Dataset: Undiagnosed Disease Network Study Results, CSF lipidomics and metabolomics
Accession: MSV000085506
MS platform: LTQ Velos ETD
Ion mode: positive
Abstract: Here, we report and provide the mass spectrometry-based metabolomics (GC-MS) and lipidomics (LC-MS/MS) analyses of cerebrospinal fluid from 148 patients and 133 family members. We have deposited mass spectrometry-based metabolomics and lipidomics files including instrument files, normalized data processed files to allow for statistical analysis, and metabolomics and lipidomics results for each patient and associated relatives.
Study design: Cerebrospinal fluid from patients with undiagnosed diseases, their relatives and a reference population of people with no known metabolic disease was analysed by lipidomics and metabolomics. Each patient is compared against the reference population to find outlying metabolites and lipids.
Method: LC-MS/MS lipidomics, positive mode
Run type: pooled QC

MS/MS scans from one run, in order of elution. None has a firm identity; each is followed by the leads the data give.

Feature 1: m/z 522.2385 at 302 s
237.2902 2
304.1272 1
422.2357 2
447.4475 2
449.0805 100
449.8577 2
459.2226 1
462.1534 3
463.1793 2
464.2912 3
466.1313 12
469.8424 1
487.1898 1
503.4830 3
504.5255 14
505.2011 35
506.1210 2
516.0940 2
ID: Best ion formula, uncertain: C32H32N3O4+. This scan alone may not settle the call. Some main peaks are unassigned, so the spectrum may be mixed.

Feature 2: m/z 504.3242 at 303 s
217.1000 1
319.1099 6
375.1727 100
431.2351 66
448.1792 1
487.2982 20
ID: Best ion formula, uncertain: C29H47NO4P+. Confidence 0.59.
Candidates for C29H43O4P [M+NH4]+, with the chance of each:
  CC(C)(C)c1cc2c(c(C(C)(C)C)c1)OP(=O)(O)Oc1c(cc(C(C)(C)C)cc1C(C)(C)C)C2 (0.47)
  not listed (0.53)
Peak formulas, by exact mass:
  487.2982 C29H44O4P+ loss of NH3
  431.2351 C25H36O4P+ loss of C4H11N
  375.1727 C21H28O4P+ loss of C8H19N
  319.1099 C17H20O4P+ loss of C12H27N

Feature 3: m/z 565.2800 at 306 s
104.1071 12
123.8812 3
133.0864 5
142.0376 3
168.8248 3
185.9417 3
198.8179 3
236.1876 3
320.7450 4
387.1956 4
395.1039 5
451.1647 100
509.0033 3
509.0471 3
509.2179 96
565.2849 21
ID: Mass differences fit C4H8 to 509.2179. Small ions: 133.0864 C6H13O3+, 104.1071 C5H14NO+.

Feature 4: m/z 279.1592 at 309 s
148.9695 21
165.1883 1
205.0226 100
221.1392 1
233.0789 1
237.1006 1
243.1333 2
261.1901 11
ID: Composition C16H23O4+; not identified further. This scan alone may not settle the call. Some main peaks are unassigned, so the spectrum may be mixed.

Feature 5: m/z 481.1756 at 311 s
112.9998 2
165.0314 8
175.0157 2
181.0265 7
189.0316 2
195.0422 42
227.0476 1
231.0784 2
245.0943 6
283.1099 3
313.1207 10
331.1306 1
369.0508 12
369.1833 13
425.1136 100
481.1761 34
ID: Mass differences fit C4H8 to 425.1136. Candidate ion formulas, none certain: C20H35O9P2+ (score 0.32, explains 100%); C25H31NaO6P+ (score 0.12, explains 100%).

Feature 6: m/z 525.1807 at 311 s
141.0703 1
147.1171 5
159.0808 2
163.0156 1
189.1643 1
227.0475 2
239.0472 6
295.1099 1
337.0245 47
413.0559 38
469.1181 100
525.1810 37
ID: Best ion formula, uncertain: C25H35O8P2+. Confidence 0.67.
Candidates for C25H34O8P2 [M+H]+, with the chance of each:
  CC(C)(C)c1ccc(OP2(=O)OCC3(COP(=O)(Oc4ccccc4)OC3)CO2)c(C(C)(C)C)c1 (in silico) (0.13)
  not listed (0.87)
Peak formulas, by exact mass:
  525.1810 C25H35O8P2+ (precursor)
  469.1181 C21H27O8P2+ loss of C4H8
  413.0559 C17H19O8P2+ loss of C8H16
  337.0245 C11H15O8P2+ loss of C14H20
  239.0472 C11H12O4P+
  147.1171 C11H15+

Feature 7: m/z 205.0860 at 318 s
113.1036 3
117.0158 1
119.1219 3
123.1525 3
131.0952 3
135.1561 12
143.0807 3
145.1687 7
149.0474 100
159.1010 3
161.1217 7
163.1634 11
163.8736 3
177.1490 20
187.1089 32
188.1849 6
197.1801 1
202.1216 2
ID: Best ion formula, uncertain: C12H13O3+. This scan alone may not settle the call. Some main peaks are unassigned, so the spectrum may be mixed.

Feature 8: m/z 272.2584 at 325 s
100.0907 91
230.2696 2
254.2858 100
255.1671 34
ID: Composition C16H34NO2+; not identified further.

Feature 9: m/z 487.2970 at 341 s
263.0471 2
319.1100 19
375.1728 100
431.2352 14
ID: Tentatively CC(C)(C)c1cc2c(c(C(C)(C)C)c1)OP(=O)(O)Oc1c(cc(C(C)(C)C)cc1C(C)(C)C)C2 (C29H43O4P, [M+H]+). Likely class: Organic phosphoric acids and derivatives. Confidence 0.54.
Candidates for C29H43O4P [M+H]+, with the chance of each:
  CC(C)(C)c1cc2c(c(C(C)(C)C)c1)OP(=O)(O)Oc1c(cc(C(C)(C)C)cc1C(C)(C)C)C2 (0.54)
  CC(C)(C)c1ccc2c(C(C)(C)C)c1Cc1c(C(C)(C)C)ccc(c1C(C)(C)C)OP(=O)(O)O2 (0.04)
  COP1(=O)Oc2c(cc(C(C)(C)C)cc2C(C)(C)C)-c2cc(C(C)(C)C)cc(C(C)(C)C)c2O1 (0.04)
  CC(C)(C)c1cc2c(c(C(C)(C)C)c1)Cc1c(cc(C(C)(C)C)cc1C(C)(C)C)OP(=O)(O)O2 (0.04)
  not listed (0.34)
Peak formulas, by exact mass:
  431.2352 C25H36O4P+ loss of C4H8
  375.1728 C21H28O4P+ loss of C8H16
  319.1100 C17H20O4P+ loss of C12H24

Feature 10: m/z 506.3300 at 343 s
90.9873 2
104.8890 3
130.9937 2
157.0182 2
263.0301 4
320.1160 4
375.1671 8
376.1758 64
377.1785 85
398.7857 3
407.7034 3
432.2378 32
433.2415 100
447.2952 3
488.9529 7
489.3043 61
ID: Best ion formula, uncertain: C29H47NO4P+. The selected precursor is its M+2 isotope peak.

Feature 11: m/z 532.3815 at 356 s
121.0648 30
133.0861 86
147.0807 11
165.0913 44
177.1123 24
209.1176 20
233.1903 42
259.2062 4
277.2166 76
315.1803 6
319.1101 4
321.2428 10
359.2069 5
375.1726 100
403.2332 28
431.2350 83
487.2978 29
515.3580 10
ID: Small ions: 165.0913 C10H13O2+, 133.0861 C6H13O3+, 121.0648 C8H9O+. Possible markers: 133.0861 (polyethylene glycol unit).

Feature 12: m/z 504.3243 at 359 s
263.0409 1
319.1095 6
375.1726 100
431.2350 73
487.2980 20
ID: Best ion formula, uncertain: C29H47NO4P+. Confidence 0.59.
Candidates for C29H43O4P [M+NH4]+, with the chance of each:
  CC(C)(C)c1cc2c(c(C(C)(C)C)c1)OP(=O)(O)Oc1c(cc(C(C)(C)C)cc1C(C)(C)C)C2 (0.47)
  not listed (0.53)
Peak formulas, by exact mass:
  487.2980 C29H44O4P+ loss of NH3
  431.2350 C25H36O4P+ loss of C4H11N
  375.1726 C21H28O4P+ loss of C8H19N
  319.1095 C17H20O4P+ loss of C12H27N

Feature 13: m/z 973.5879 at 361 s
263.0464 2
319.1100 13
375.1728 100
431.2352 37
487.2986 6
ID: Best ion formula, uncertain: C58H87O8P2+. Confidence 0.83.
Candidates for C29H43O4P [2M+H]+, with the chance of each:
  CC(C)(C)c1cc2c(c(C(C)(C)C)c1)OP(=O)(O)Oc1c(cc(C(C)(C)C)cc1C(C)(C)C)C2 (0.30)
  not listed (0.70)
Peak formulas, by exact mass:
  431.2352 C25H36O4P+
  375.1728 C21H28O4P+
  319.1100 C17H20O4P+

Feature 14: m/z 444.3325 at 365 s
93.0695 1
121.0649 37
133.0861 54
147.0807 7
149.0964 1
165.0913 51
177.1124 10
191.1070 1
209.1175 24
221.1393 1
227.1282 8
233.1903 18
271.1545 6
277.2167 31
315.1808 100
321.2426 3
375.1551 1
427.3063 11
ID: [M+NH4]+ of C24H42O6, probably CC(C)(C)CC(C)(C)c1ccc(OCCOCCOCCOCCOCCO)cc1. Likely class: Benzene and substituted derivatives. Confidence 0.71.
Candidates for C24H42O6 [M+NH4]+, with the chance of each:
  CC(C)(C)CC(C)(C)c1ccc(OCCOCCOCCOCCOCCO)cc1 (0.71)
  CCCCCC(C)(C)c1ccc(OCCOCCOCCOCCOCCO)cc1 (0.04)
  not listed (0.25)
Peak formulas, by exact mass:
  427.3063 C24H43O6+ loss of NH3
  315.1808 C16H27O6+ (*c1ccc(OCCOCCOCCOCCOCCO)cc1)
  271.1545 C14H23O5+ loss of C10H23NO
  233.1903 C16H25O+ (*CCOc1ccc(C(C)(C)CC(C)(C)C)cc1)
  227.1282 C12H19O4+
  209.1175 C12H17O3+
  165.0913 C10H13O2+
  147.0807 C10H11O+
  121.0649 C8H9O+

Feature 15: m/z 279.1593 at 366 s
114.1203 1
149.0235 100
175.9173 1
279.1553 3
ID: C16H23O4+; most likely C16H22O4 as [M+H]+. No structure assigned. Likely class: Benzene and substituted derivatives. Confidence 0.78.
Candidates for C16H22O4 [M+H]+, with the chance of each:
  Dibutyl phthalate, CCCCOC(=O)c1ccccc1C(=O)OCCCC (0.30)
  Diisobutyl phthalate, CC(C)COC(=O)c1ccccc1C(=O)OCC(C)C (0.07)
  Octyl hydrogen phthalate, CCCCCCCCOC(=O)c1ccccc1C(=O)O (0.06)
  not listed (0.57)
Peak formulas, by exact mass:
  149.0235 C8H5O3+ loss of C8H18O

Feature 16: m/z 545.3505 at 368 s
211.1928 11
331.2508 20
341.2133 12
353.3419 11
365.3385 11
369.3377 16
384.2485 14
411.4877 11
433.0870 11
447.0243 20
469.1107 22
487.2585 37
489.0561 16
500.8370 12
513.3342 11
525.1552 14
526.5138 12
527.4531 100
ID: Best ion formula, uncertain: C31H50N2O4P+. Another ion of the same compound would help confirm this. Some main peaks are unassigned, so the spectrum may be mixed.

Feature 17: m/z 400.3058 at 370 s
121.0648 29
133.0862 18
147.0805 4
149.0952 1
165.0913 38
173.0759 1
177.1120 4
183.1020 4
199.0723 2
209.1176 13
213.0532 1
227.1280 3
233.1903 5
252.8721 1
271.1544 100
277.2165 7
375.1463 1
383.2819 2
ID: Tentatively Triton X-45(n=4), CC(C)(C)CC(C)(C)c1ccc(OCCOCCOCCOCCO)cc1 (C22H38O5, [M+NH4]+). Confidence 0.62.
Candidates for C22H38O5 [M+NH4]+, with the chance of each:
  Triton X-45(n=4), CC(C)(C)CC(C)(C)c1ccc(OCCOCCOCCOCCO)cc1 (0.62)
  CCCCCC(C)(C)c1ccc(OCCOCCOCCOCCO)cc1 (0.04)
  not listed (0.34)
Peak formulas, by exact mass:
  271.1544 C14H23O5+ loss of C8H19N
  209.1176 C12H17O3+ loss of C10H25NO2
  183.1020 C10H15O3+
  165.0913 C10H13O2+
  121.0648 C8H9O+

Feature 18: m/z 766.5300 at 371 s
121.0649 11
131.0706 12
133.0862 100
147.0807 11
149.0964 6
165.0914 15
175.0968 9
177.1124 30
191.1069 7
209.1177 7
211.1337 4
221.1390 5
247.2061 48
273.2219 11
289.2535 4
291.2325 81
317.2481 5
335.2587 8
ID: Tentatively CCCCCCCCCc1ccc(OCCOCCOCCOCCOCCOCCOCCOCCOCCOCCOCCOCCO)cc1 or a related isomer (C39H72O13, [M+NH4]+). Likely class: Phenol ethers. Confidence 0.53.
Candidates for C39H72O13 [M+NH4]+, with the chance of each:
  CCCCCCCCCc1ccc(OCCOCCOCCOCCOCCOCCOCCOCCOCCOCCOCCOCCO)cc1 (0.36)
  CCC(C)CCC(CC)c1ccc(OCCOCCOCCOCCOCCOCCOCCOCCOCCOCCOCCOCCO)cc1 (0.04)
  CCCCCCC(C)(C)c1ccc(OCCOCCOCCOCCOCCOCCOCCOCCOCCOCCOCCOCCO)cc1 (0.03)
  not listed (0.57)
Peak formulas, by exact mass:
  335.2587 C21H35O3+
  317.2481 C21H33O2+
  291.2325 C19H31O2+
  289.2535 C20H33O+
  273.2219 C19H29O+
  247.2061 C17H27O+
  221.1390 C10H21O5+
  211.1337 C12H19O3+
  209.1177 C12H17O3+
  191.1069 C12H15O2+
  177.1124 C8H17O4+
  175.0968 C8H15O4+
  165.0914 C10H13O2+
  149.0964 C10H13O+
  147.0807 C10H11O+
  133.0862 C6H13O3+
  131.0706 C6H11O3+
  121.0649 C8H9O+

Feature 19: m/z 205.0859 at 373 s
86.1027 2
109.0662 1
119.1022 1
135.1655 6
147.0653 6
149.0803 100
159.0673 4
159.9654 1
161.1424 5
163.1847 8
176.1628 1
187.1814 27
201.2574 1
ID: Best ion formula, uncertain: C12H13O3+. This scan alone may not settle the call. Some main peaks are unassigned, so the spectrum may be mixed.

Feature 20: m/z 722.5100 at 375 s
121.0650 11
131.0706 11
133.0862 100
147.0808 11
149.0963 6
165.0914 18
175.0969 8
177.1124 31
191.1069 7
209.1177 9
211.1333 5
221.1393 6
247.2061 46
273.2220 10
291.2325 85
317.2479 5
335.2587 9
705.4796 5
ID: Small ions: 165.0914 C10H13O2+, 149.0963 C10H13O+, 133.0862 C6H13O3+, 131.0706 C6H11O3+, 121.0650 C8H9O+. Possible markers: 133.0862 (polyethylene glycol unit). Candidate ion formulas, none certain: C41H73NO7P+ (score 0.28, explains 97%).

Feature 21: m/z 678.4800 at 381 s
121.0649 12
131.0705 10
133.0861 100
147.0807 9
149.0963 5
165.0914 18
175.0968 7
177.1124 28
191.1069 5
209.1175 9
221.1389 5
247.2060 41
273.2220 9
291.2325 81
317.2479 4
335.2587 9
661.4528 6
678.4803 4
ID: Tentatively CCCCCCCCCc1ccc(OCCOCCOCCOCCOCCOCCOCCOCCOCCOCCO)cc1 or a related isomer (C35H64O11, [M+NH4]+). Likely class: Phenol ethers. Confidence 0.53.
Candidates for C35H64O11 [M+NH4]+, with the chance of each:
  CCCCCCCCCc1ccc(OCCOCCOCCOCCOCCOCCOCCOCCOCCOCCO)cc1 (0.34)
  CC(C)CC(C)CC(C)c1ccc(OCCOCCOCCOCCOCCOCCOCCOCCOCCOCCO)cc1 (0.06)
  CCC(C)CCC(CC)c1ccc(OCCOCCOCCOCCOCCOCCOCCOCCOCCOCCO)cc1 (0.06)
  CCCCCCC(C)(C)c1ccc(OCCOCCOCCOCCOCCOCCOCCOCCOCCOCCO)cc1 (0.04)
  CC(C)CCCCCCc1ccc(OCCOCCOCCOCCOCCOCCOCCOCCOCCOCCO)cc1 (0.03)
  not listed (0.47)
Peak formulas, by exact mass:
  678.4803 C35H68NO11+ (precursor)
  661.4528 C35H65O11+ loss of NH3
  335.2587 C21H35O3+
  317.2479 C21H33O2+
  291.2325 C19H31O2+
  273.2220 C19H29O+
  247.2060 C17H27O+
  221.1389 C10H21O5+
  209.1175 C12H17O3+
  191.1069 C12H15O2+
  177.1124 C8H17O4+
  175.0968 C8H15O4+
  165.0914 C10H13O2+
  149.0963 C10H13O+
  147.0807 C10H11O+
  133.0861 C6H13O3+
  131.0705 C6H11O3+
  121.0649 C8H9O+

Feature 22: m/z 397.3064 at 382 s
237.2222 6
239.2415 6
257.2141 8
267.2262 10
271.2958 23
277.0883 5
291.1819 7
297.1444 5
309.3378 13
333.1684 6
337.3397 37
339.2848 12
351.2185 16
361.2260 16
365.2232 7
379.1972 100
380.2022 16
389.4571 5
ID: Composition C22H41N2O4+; not identified further. Another ion of the same compound would help confirm this. Some main peaks are unassigned, so the spectrum may be mixed.

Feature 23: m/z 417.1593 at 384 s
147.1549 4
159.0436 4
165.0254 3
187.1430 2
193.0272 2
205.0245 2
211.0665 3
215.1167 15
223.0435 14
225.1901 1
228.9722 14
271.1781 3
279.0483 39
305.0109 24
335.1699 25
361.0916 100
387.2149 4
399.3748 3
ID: Best ion formula, uncertain: C19H31O6P2+. This scan alone may not settle the call. Some main peaks are unassigned, so the spectrum may be mixed.

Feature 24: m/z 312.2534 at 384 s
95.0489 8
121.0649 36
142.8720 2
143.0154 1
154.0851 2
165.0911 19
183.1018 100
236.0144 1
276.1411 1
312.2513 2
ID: Tentatively NP-40, CC(C)(C)CC(C)(C)c1ccc(OCCOCCO)cc1 (C18H30O3, [M+NH4]+). Confidence 0.55.
Candidates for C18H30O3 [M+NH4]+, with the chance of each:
  NP-40, CC(C)(C)CC(C)(C)c1ccc(OCCOCCO)cc1 (0.55)
  not listed (0.45)
Peak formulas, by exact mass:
  312.2513 C18H34NO3+ (precursor)
  183.1018 C10H15O3+ loss of C8H19N
  165.0911 C10H13O2+ loss of C8H21NO
  121.0649 C8H9O+ loss of C10H25NO2
  95.0489 C6H7O+

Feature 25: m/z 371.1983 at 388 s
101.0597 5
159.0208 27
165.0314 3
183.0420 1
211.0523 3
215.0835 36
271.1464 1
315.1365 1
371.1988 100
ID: Likely metal adduct ion. Confidence 0.51.
